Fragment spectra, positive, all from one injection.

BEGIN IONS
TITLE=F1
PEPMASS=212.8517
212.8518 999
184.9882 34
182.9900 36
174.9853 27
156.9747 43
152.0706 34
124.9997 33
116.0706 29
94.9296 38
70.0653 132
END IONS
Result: Unassigned. Retention 0.3 min.

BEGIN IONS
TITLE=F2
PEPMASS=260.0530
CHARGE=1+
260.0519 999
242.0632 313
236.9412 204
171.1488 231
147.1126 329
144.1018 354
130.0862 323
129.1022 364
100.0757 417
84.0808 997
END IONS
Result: Tentative composition C6H15NO8P+. This spectrum alone may not be enough to confirm it. Retention 0.3 min.

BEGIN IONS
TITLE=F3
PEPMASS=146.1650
146.1651 128 precursor
129.1385 137 C7H17N2+ (loss of NH3)
112.1120 262
111.0804 117
101.0597 186
87.0441 799
86.0965 112 C5H12N+ (loss of C2H8N2)
84.0808 224
72.0810 999 C4H10N+ (loss of C3H10N2)
60.0812 451 C3H10N+ (loss of C4H10N2)
END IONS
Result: [M+H]+ of C7H19N3; best candidate, uncertain: spermidine, NCCCCNCCCN. Class: Organonitrogen compounds. Retention 0.3 min.
Possible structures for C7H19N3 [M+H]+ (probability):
  spermidine, NCCCCNCCCN 0.57
  something else 0.43

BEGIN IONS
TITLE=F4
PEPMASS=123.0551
123.0551 999 precursor
118.0346 5
106.0287 13 C6H4NO+ (loss of NH3)
100.0243 16
96.0443 44 C5H6NO+ (loss of HCN)
95.0599 6 C5H7N2+ (loss of CO)
95.0490 26
81.0448 9 C4H5N2+ (loss of C2H2O)
80.0496 133 C5H6N+ (loss of HNCO)
END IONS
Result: [M+H]+ of C6H6N2O; best candidate, uncertain: Nicotinamide, NC(=O)c1cccnc1. Class: Pyridines and derivatives. Retention 0.4 min.
Possible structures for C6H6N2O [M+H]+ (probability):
  Nicotinamide, NC(=O)c1cccnc1 0.64
  Isonicotinamide, NC(=O)c1ccncc1 0.08
  something else 0.28

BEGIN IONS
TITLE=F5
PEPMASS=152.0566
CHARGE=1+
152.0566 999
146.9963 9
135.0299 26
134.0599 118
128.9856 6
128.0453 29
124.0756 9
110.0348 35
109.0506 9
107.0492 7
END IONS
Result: Composition C5H6N5O+; not identified further. Retention 0.4 min.

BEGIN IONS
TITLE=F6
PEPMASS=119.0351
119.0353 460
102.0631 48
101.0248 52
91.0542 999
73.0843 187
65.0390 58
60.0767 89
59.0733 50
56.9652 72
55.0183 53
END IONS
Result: Composition C5H3N4+; not identified further. Another ion of the same compound would help confirm this. Retention 0.4 min.

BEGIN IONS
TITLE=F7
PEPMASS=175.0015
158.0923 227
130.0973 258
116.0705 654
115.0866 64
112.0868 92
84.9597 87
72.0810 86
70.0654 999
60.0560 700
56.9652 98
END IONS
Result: Tentative composition C5H4KN4O+. Another ion of the same compound would help confirm this. Much of the strong signal is not assigned to this ion. Retention 0.4 min.

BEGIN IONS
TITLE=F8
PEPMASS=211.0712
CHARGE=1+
211.0711 999 precursor
201.0008 43
182.9898 60
165.0657 578 C8H9N2O2+ (loss of CH2O2)
156.9748 29
152.0701 60 C8H10NO2+ (loss of CHNO2)
135.0551 43 C7H7N2O+ (loss of C2H4O3)
124.0392 42 C6H6NO2+ (loss of C3H5NO2)
106.0286 169 C6H4NO+ (loss of C3H7NO3)
79.0417 20
END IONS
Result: [M+H]+ of C9H10N2O4; best candidate, uncertain: 2-hydroxy-3-(pyridine-3-carbonylamino)propanoic acid, O=C(NCC(O)C(=O)O)c1cccnc1. Class: Pyridines and derivatives. Retention 0.4 min.
Possible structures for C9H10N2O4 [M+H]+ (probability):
  2-hydroxy-3-(pyridine-3-carbonylamino)propanoic acid, O=C(NCC(O)C(=O)O)c1cccnc1 0.66
  something else 0.34

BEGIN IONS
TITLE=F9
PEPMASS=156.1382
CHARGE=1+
156.1382 248 precursor
146.9962 18
110.0712 201
95.0604 15
83.0492 83 C5H7O+ (loss of C4H11N)
69.0703 11
58.0656 999 C3H8N+ (loss of C6H10O)
56.9653 18
55.0547 20
END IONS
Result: [M+H]+ of C9H17NO, probably Triacetonamine, CC1(C)CC(=O)CC(C)(C)N1. Class: Piperidines. Retention 0.4 min.
Possible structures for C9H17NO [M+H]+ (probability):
  Triacetonamine, CC1(C)CC(=O)CC(C)(C)N1 0.85
  something else 0.15

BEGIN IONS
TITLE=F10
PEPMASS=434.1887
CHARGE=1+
434.1906 999 precursor
416.1776 83 C17H30N5O3S2+ (loss of H2O)
323.1566 129 C12H27N4O2S2+ (loss of C5H5NO2)
306.1315 64
201.0691 235
169.0970 404 C8H13N2O2+
127.0865 130 C6H11N2O+
112.1122 53 C7H14N+
72.0810 158 C4H10N+
70.0655 72 C4H8N+
END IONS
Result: Likely formula C17H31N5O4S2 ([M+H]+, ion C17H32N5O4S2+). Class: Carboxylic acids and derivatives. Retention 0.4 min.

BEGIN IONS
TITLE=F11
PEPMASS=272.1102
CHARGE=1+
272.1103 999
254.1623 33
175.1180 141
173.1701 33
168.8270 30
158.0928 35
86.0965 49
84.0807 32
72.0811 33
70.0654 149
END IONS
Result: Tentative composition C10H19NNaO6+. Another ion of the same compound would help confirm this. Retention 0.4 min.

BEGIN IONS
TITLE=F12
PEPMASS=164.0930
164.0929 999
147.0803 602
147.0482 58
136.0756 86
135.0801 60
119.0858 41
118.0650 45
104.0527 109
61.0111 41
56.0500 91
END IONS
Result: Tentative composition C7H10N5+. A better scan would help confirm this. Retention 0.5 min.

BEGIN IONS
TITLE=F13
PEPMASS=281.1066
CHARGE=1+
281.1065 999 precursor
262.1749 34
206.9613 29
165.0771 105 C7H9N4O+ (loss of C5H8OS)
157.9688 28
123.0789 841 C6H9N3+•
122.0713 226 C6H8N3+ (loss of C6H9NO2S)
84.0807 42 C5H10N+ (loss of C7H7N3O2S)
81.0447 66 C4H5N2+
53.9949 25
END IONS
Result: Tentative composition C12H17N4O2S+. Retention 0.5 min.

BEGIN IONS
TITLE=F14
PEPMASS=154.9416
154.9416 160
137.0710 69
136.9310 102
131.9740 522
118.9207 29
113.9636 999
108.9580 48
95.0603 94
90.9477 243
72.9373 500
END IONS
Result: Likely inorganic or metal-containing ion. Retention 0.5 min.

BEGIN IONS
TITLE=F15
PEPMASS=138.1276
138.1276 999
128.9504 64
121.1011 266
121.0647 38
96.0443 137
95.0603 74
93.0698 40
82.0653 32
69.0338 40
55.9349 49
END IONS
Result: Composition C9H16N+; not identified further. Retention 0.5 min.

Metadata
Source given for the study: environmental samples
Instrument: Q Exactive
Run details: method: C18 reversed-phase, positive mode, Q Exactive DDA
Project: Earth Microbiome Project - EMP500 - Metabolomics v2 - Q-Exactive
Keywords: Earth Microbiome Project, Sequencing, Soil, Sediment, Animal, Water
